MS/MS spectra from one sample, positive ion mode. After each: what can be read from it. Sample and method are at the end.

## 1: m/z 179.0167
**abundant, above 50% of base peak** 101.002 [C2H6NaOS+ (loss of C2H6OS)]
**less abundant, 15-50%** 119.048
**low abundance, below 15%** 83.020 96.902 118.940 119.007 120.089 134.956 135.091 150.017 158.078 159.098 162.082 174.983
ID: Ion formula probably C4H12NaO2S2+. A better scan would help confirm this. Retention time: 1.6 min.

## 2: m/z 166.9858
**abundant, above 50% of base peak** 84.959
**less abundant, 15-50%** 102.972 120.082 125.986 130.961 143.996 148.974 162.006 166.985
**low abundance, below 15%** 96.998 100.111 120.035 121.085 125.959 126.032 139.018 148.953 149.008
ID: Likely inorganic or metal-containing ion. A better scan would help confirm this. Retention time: 1.4 min.

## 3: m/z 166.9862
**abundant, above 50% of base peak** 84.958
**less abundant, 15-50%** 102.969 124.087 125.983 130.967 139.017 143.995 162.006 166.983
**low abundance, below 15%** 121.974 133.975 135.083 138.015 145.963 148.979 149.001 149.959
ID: Likely inorganic or metal-containing ion. A better scan would help confirm this. Retention time: 1.5 min.

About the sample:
Organism or sample type: Mus musculus
Instrument: maXis
Preparation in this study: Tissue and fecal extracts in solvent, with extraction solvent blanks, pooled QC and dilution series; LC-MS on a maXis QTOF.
Study design: Untargeted metabolomics of mouse tissues (feces, cecum, small and fetal intestine, placenta, brain) in a murine model of autism. Dams were given Streptococcus or saline, and PIC or saline control treatments, and offspring and maternal samples were profiled.
Dataset: CalTech murine model autism study
